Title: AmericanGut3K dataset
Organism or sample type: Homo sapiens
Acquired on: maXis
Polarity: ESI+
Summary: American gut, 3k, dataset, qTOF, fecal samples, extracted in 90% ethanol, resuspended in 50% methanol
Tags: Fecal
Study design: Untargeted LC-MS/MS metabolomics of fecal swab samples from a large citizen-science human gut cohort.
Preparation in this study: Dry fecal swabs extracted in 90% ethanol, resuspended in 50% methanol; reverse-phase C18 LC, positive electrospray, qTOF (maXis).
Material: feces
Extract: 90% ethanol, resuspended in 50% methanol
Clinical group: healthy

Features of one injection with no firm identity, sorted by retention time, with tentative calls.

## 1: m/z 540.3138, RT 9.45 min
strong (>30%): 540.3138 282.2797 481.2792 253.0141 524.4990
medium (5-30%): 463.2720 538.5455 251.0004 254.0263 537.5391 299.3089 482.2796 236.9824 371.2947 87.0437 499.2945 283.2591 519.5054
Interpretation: Small ions: 87.0437 C4H7O2+. Formula: undetermined. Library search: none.

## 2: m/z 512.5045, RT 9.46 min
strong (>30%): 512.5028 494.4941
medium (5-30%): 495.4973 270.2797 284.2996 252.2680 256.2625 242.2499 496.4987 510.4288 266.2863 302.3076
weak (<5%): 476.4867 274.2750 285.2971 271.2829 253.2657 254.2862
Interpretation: Likely the lipid Cer 32:0;O2 (C32H65NO3, [M+H]+). A better scan would help confirm this. Confidence 0.70.
Peak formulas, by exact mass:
- m/z 252.2680 C17H34N+
- m/z 270.2797 C17H36NO+
- m/z 274.2750 C16H36NO2+
- m/z 494.4941 C32H64NO2+ (H2O lost)
- m/z 512.5028 C32H66NO3+ precursor

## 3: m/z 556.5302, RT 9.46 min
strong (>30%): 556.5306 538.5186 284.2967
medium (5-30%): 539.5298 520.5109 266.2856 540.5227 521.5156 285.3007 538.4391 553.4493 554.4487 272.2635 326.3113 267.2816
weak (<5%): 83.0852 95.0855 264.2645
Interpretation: A weak lead: Cer 34:0;O3, C34H69NO4, [M+H]+. A better scan would help confirm this. Confidence 0.54.
Peak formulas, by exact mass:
- m/z 83.0852 C6H11+
- m/z 95.0855 C7H11+
- m/z 520.5109 C34H66NO2+ (2 H2O lost)
- m/z 538.5186 C34H68NO3+ (H2O lost)
- m/z 556.5306 C34H70NO4+ precursor

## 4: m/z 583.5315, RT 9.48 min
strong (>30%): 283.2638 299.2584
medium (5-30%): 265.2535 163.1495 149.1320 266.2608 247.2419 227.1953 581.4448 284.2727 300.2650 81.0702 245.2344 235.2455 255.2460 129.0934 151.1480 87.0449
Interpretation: Ion formula probably C36H71O5+. Confidence 0.64.
Peak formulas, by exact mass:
- m/z 81.0702 C6H9+
- m/z 87.0449 C4H7O2+
- m/z 149.1320 C11H17+
- m/z 151.1480 C11H19+
- m/z 247.2419 C18H31+
- m/z 265.2535 C18H33O+
- m/z 283.2638 C18H35O2+
- m/z 299.2584 C18H35O3+

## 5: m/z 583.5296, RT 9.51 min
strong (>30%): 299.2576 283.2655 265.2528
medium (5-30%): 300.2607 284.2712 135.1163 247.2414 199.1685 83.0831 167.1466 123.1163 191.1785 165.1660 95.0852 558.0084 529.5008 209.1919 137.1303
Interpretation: Likely formula C36H70O5 ([M+H]+, ion C36H71O5+). Class: Fatty Acyls. A better scan would help confirm this. Confidence 0.91.
Ranked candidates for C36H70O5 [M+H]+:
- 12-(12-hydroxyoctadecanoyloxy)octadecanoic acid, CCCCCCC(O)CCCCCCCCCCC(=O)OC(CCCCCC)CCCCCCCCCCC(=O)O, p=0.11
- 12-(7-hydroxyoctadecanoyloxy)octadecanoic acid, CCCCCCCCCCCC(O)CCCCCC(=O)OC(CCCCCC)CCCCCCCCCCC(=O)O, p=0.05
- something else, p=0.84
Peak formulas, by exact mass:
- m/z 95.0852 C7H11+
- m/z 123.1163 C9H15+
- m/z 135.1163 C10H15+
- m/z 247.2414 C18H31+
- m/z 265.2528 C18H33O+
- m/z 299.2576 C18H35O3+

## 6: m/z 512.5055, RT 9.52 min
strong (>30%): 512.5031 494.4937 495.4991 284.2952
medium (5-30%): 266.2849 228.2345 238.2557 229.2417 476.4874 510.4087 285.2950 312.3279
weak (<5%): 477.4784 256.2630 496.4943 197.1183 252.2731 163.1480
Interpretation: Likely formula C32H65NO3 ([M+H]+, ion C32H66NO3+). Class: Sphingolipids. A better scan would help confirm this. Confidence 0.78.
Peak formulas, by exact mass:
- m/z 163.1480 C12H19+
- m/z 256.2630 C16H34NO+
- m/z 266.2849 C18H36N+
- m/z 284.2952 C18H38NO+
- m/z 494.4937 C32H64NO2+ (H2O lost)
- m/z 512.5031 C32H66NO3+ precursor

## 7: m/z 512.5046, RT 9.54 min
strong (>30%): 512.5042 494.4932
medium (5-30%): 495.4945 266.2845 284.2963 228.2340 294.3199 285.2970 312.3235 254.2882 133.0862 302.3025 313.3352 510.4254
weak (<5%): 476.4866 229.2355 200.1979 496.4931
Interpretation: A weak lead: Cer 32:0;O2, C32H65NO3, [M+H]+. A better scan would help confirm this. Confidence 0.53.
Peak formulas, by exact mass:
- m/z 266.2845 C18H36N+
- m/z 494.4932 C32H64NO2+ (H2O lost)
- m/z 512.5042 C32H66NO3+ precursor

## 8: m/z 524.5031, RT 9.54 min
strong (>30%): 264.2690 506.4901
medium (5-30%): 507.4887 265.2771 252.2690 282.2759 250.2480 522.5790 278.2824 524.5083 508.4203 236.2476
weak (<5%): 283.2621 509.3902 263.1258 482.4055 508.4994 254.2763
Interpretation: Likely formula C33H65NO3 ([M+H]+, ion C33H66NO3+). Class: Sphingolipids. Confidence 0.81.
Peak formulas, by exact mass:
- m/z 252.2690 C17H34N+
- m/z 264.2690 C18H34N+
- m/z 524.5083 C33H66NO3+ precursor

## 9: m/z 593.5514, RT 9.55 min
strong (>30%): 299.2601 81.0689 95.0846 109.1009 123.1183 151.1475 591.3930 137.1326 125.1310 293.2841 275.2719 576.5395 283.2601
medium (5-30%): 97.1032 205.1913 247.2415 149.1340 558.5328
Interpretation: Ion formula probably C38H73O4+.

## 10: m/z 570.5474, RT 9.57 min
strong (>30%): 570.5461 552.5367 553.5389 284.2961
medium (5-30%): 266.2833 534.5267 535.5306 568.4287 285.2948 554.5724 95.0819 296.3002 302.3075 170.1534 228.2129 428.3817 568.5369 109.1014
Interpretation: Likely the lipid Cer 35:0;O3 (C35H71NO4, [M+H]+).

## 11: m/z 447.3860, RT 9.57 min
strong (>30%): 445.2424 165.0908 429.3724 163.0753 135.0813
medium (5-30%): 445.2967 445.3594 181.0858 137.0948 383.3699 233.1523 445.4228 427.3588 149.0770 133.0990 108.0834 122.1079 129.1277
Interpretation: Losses from the precursor: CH2O2 + H2O to 383.3699. Small ions: 129.1277 C8H17O+. Formula: undetermined. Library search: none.

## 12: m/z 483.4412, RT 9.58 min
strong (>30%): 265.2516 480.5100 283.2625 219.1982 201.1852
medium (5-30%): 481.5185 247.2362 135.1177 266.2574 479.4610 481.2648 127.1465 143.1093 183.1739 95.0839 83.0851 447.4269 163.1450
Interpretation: Ion formula probably C30H59O4+.

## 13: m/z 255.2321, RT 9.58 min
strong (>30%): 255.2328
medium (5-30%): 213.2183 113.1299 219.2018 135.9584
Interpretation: Ion formula probably C16H31O2+. A better scan would help confirm this.

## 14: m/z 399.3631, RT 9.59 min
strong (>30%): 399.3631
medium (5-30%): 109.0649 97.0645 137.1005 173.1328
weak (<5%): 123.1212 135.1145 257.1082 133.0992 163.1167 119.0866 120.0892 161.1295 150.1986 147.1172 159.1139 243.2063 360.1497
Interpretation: Likely formula C28H46O ([M+H]+, ion C28H47O+). Class: Steroids and steroid derivatives. Confidence 0.79.
Ranked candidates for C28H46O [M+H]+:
- CCC(C)CCCC(C)C1CCC2C3CCC4=CC(=O)CCC4(C)C3CCC12C, p=0.19
- CC(C)CCCC(C)C1CCC2C3CC(C)C4=CC(=O)CCC4(C)C3CCC12C, p=0.07
- Dihydrotachysterol, CC1CCC(O)CC1=CC=C1CCCC2(C)C1CCC2C(C)C=CC(C)C(C)C, p=0.06
- CC(C)CCCC(C)C1CCC2C3C(C)CC4=CC(=O)CCC4(C)C3CCC12C, p=0.06
- campest-4-en-3-one, CC(C)C(C)CCC(C)C1CCC2C3CCC4=CC(=O)CCC4(C)C3CCC12C, p=0.04
- something else, p=0.58
Peak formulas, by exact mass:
- m/z 97.0645 C6H9O+
- m/z 109.0649 C7H9O+
- m/z 119.0866 C9H11+
- m/z 147.1172 C11H15+
- m/z 173.1328 C13H17+
- m/z 399.3631 C28H47O+ precursor

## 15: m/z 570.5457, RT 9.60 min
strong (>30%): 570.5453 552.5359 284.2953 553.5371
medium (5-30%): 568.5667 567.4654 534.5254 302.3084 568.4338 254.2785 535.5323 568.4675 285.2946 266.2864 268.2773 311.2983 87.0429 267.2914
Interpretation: Likely formula C35H71NO4 ([M+H]+, ion C35H72NO4+).
